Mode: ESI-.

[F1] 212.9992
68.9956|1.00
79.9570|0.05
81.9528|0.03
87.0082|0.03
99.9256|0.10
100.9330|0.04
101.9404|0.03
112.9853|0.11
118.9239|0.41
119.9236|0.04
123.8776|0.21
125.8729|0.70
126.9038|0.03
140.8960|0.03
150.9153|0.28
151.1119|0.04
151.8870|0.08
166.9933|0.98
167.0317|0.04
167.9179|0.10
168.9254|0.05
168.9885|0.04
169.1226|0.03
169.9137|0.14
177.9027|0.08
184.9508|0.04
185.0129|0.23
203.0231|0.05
Ion formula C4H3F6O3-; adduct and structure open. This scan alone may not settle the call. (p = 0.92). Collision energy 25.

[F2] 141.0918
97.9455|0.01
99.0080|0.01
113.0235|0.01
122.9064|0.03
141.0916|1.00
Ion formula probably C8H13O2-. Collision energy 10.

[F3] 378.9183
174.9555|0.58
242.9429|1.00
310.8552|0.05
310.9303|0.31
Reads as inorganic or metal-containing ion. (p = 0.80). Collision energy 10.

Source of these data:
Study organism: Homo sapiens
Title: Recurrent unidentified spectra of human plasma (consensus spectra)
